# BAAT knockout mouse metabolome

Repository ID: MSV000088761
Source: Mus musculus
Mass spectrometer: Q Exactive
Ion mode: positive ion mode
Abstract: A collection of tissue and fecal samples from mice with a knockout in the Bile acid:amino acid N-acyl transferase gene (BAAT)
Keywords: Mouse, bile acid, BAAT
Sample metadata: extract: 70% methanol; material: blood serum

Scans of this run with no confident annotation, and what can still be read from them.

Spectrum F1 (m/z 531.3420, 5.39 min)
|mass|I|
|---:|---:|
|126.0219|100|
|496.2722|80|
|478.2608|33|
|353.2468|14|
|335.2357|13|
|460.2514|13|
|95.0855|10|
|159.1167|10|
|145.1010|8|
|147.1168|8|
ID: By mass alone: 159.1167 C12H15+, 147.1168 C11H15+, 145.1010 C11H13+, 95.0855 C7H11+.

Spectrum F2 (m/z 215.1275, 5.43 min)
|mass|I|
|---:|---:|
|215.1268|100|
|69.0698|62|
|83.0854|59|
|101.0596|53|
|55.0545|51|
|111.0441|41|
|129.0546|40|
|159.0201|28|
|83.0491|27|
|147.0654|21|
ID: C11H19O4+; most likely C11H18O4 as [M+H]+. No structure assigned.
Candidates for C11H18O4 [M+H]+, with the chance of each: 1,5-dioxacyclotridecane-6,13-dione, O=C1CCCCCCC(=O)OCCCO1: 0.15 | 3,3-dimethyl-1,5-dioxacycloundecane-6,11-dione, CC1(C)COC(=O)CCCCC(=O)OC1: 0.14 | 1,7-dioxacyclotridecane-8,13-dione, O=C1CCCCC(=O)OCCCCCO1: 0.09 | not listed: 0.62
Peaks: m/z 215.1268 C11H19O4+ (precursor) | m/z 147.0654 C6H11O4+ loss of C5H8 | m/z 129.0546 C6H9O3+ loss of C5H10O | m/z 111.0441 C6H7O2+ loss of C5H12O2 | m/z 101.0596 C5H9O2+ loss of C6H10O2 | m/z 83.0854 C6H11+ loss of C5H8O4 | m/z 83.0491 C5H7O+ loss of C6H12O3 | m/z 69.0698 C5H9+ loss of C6H10O4 | m/z 55.0545 C4H7+ loss of C7H12O4

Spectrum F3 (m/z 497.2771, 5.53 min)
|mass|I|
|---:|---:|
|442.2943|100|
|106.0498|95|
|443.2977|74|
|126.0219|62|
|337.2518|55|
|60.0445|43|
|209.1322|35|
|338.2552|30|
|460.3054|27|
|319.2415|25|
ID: By mass alone: 106.0498 C3H8NO3+, 60.0445 C2H6NO+.

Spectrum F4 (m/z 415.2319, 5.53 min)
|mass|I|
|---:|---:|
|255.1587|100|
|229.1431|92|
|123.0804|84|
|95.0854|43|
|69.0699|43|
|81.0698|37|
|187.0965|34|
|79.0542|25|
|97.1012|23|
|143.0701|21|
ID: Best ion formula, uncertain: C21H35O8+.
Peaks: m/z 255.1587 C14H23O4+ loss of C7H12O4 | m/z 229.1431 C12H21O4+ loss of C9H14O4 | m/z 187.0965 C9H15O4+ | m/z 143.0701 C7H11O3+ | m/z 123.0804 C8H11O+ | m/z 97.1012 C7H13+ | m/z 95.0854 C7H11+ | m/z 81.0698 C6H9+ | m/z 79.0542 C6H7+ | m/z 69.0699 C5H9+

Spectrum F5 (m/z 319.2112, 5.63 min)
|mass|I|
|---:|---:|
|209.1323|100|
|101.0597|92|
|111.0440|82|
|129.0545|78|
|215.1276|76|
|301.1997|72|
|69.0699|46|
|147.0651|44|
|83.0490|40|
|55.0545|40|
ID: Best ion formula, uncertain: C16H31O6+.
Candidates for C16H30O6 [M+H]+, with the chance of each: bis(3-hydroxy-2,2-dimethylpropyl) hexanedioate, CC(C)(CO)COC(=O)CCCCC(=O)OCC(C)(C)CO: 0.15 | bis(4-hydroxypentyl) hexanedioate, CC(O)CCCOC(=O)CCCCC(=O)OCCCC(C)O: 0.05 | bis(2-hydroxypentyl) hexanedioate, CCCC(O)COC(=O)CCCCC(=O)OCC(O)CCC: 0.04 | not listed: 0.76
Peaks: m/z 301.1997 C16H29O5+ loss of H2O | m/z 215.1276 C11H19O4+ loss of C5H12O2 | m/z 147.0651 C6H11O4+ loss of C10H20O2 | m/z 129.0545 C6H9O3+ loss of C10H22O3 | m/z 111.0440 C6H7O2+ | m/z 101.0597 C5H9O2+ | m/z 83.0490 C5H7O+ | m/z 69.0699 C5H9+ | m/z 55.0545 C4H7+

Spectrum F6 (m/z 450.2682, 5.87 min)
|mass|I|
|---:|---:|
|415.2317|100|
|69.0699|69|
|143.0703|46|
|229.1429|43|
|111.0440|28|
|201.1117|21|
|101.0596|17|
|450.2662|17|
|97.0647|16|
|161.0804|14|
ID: Losses from the precursor: H2O + NH3 to 415.2317. Tentative formulas, best first: C21H40NO9+ (score 0.53, explains 97%). Top candidate: [M+NH4]+ of C21H36O9. Under C21H40NO9+: main product ions: 415.2317 C21H35O8+, 229.1429 C12H21O4+, 201.1117 C10H17O4+, 161.0804 C7H13O4+, 143.0703 C7H11O3+, 111.0440 C6H7O2+, 101.0596 C5H9O2+, 97.0647 C6H9O+, 69.0699 C5H9+.

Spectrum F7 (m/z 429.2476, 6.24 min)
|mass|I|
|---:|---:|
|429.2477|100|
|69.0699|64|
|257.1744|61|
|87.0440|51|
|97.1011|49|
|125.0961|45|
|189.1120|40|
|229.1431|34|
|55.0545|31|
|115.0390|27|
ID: C22H37O8+; most likely C22H36O8 as [M+H]+. No structure assigned.
Peaks: m/z 429.2477 C22H37O8+ (precursor) | m/z 257.1744 C14H25O4+ loss of C8H12O4 | m/z 229.1431 C12H21O4+ | m/z 189.1120 C9H17O4+ | m/z 125.0961 C8H13O+ | m/z 115.0390 C5H7O3+ | m/z 97.1011 C7H13+ | m/z 87.0440 C4H7O2+ | m/z 69.0699 C5H9+ | m/z 55.0545 C4H7+

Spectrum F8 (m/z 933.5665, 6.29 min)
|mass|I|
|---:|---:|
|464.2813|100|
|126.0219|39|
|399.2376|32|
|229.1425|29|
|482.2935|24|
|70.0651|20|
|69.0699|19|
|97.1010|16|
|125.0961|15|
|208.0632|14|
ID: By mass alone: 125.0961 C8H13O+, 97.1010 C7H13+, 70.0651 C4H8N+, 69.0699 C5H9+.

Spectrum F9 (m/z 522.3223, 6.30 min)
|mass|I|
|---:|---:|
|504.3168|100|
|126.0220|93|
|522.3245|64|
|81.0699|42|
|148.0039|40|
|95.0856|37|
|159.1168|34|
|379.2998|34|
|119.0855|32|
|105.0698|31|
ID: Composition C29H48NO5S+; not identified further.
Peaks: m/z 522.3245 C29H48NO5S+ (precursor) | m/z 379.2998 C27H39O+ loss of C2H9NO4S | m/z 159.1168 C12H15+ | m/z 126.0220 C2H8NO3S+ | m/z 119.0855 C9H11+ | m/z 105.0698 C8H9+ | m/z 95.0856 C7H11+ | m/z 81.0699 C6H9+

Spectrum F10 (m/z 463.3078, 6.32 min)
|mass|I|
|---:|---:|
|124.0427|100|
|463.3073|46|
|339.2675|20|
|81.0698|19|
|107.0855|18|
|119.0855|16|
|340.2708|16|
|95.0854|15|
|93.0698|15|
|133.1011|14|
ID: Best ion formula, uncertain: C27H44NO3S+. The selected precursor is its M+1 isotope peak.

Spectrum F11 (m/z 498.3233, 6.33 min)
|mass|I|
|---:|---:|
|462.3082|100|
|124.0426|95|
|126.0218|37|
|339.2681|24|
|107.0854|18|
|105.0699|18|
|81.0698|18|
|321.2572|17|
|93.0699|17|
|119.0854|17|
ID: C27H48NO5S+; most likely C27H47NO5S as [M+H]+. No structure assigned. Likely class: Steroids and steroid derivatives.
Candidates for C27H47NO5S [M+H]+, with the chance of each: CC(CCC(=O)NCCS(C)(=O)=O)C1CCC2C3CCC4CC(O)CCC4(C)C3CC(O)C12C: 0.47 | CC(CCC(=O)NCCS(C)(=O)=O)C1CCC2C3C(O)CC4CC(O)CCC4(C)C3CCC12C: 0.10 | CC(CCC(=O)NCC(C)S(=O)(=O)O)C1CCC2C3CCC4CC(O)CCC4(C)C3CCC12C: 0.04 | CC(CS(=O)(=O)O)NC(=O)CCC(C)C1CCC2C3CCC4CC(O)CCC4(C)C3CCC12C: 0.03 | not listed: 0.36
Peaks: m/z 339.2681 C24H35O+ loss of C3H13NO4S | m/z 321.2572 C24H33+ loss of C3H15NO5S | m/z 126.0218 C2H8NO3S+ | m/z 124.0426 C3H10NO2S+ | m/z 119.0854 C9H11+ | m/z 107.0854 C8H11+ | m/z 105.0699 C8H9+ | m/z 93.0699 C7H9+ | m/z 81.0698 C6H9+

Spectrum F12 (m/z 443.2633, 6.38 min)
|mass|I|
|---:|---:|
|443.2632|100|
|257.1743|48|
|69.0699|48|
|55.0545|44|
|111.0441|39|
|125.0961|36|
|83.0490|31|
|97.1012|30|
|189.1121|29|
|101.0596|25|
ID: C23H39O8+; most likely C23H38O8 as [M+H]+. No structure assigned.
Peaks: m/z 443.2632 C23H39O8+ (precursor) | m/z 257.1743 C14H25O4+ loss of C9H14O4 | m/z 189.1121 C9H17O4+ | m/z 125.0961 C8H13O+ | m/z 111.0441 C6H7O2+ | m/z 101.0596 C5H9O2+ | m/z 97.1012 C7H13+ | m/z 83.0490 C5H7O+ | m/z 69.0699 C5H9+ | m/z 55.0545 C4H7+

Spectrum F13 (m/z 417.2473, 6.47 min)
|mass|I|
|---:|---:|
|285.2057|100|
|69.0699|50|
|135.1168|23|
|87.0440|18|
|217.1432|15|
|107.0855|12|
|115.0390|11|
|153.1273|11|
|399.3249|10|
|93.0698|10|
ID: C21H37O8+; most likely C21H36O8 as [M+H]+. No structure assigned.
Candidates for C21H36O8 [M+H]+, with the chance of each: CC(C)(COC(=O)CCCCCCCCCC(=O)O)COC(=O)CCCC(=O)O (in silico): 0.18 | not listed: 0.82
Peaks: m/z 285.2057 C16H29O4+ loss of C5H8O4 | m/z 217.1432 C11H21O4+ | m/z 153.1273 C10H17O+ | m/z 135.1168 C10H15+ | m/z 115.0390 C5H7O3+ | m/z 107.0855 C8H11+ | m/z 93.0698 C7H9+ | m/z 87.0440 C4H7O2+ | m/z 69.0699 C5H9+

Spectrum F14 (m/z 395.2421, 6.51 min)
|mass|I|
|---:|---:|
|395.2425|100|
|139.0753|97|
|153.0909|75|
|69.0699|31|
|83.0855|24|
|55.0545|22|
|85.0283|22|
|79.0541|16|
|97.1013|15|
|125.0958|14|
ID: C22H35O6+; most likely C22H34O6 as [M+H]+. No structure assigned.
Peaks: m/z 395.2425 C22H35O6+ (precursor) | m/z 153.0909 C9H13O2+ | m/z 139.0753 C8H11O2+ | m/z 125.0958 C8H13O+ | m/z 97.1013 C7H13+ | m/z 85.0283 C4H5O2+ | m/z 83.0855 C6H11+ | m/z 79.0541 C6H7+ | m/z 69.0699 C5H9+ | m/z 55.0545 C4H7+

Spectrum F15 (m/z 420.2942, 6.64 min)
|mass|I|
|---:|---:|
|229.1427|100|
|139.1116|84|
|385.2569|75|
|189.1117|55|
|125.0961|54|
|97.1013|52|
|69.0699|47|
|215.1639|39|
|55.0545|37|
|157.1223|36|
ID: Losses from the precursor: H2O + NH3 to 385.2569. Tentative formulas, best first: C21H42NO7+ (score 0.62, explains 100%). Under C21H42NO7+: peaks explained: 385.2569 C21H37O6+, 229.1427 C12H21O4+, 215.1639 C12H23O3+, 189.1117 C9H17O4+, 157.1223 C9H17O2+, 139.1116 C9H15O+, 125.0961 C8H13O+, 97.1013 C7H13+, 69.0699 C5H9+, 55.0545 C4H7+.
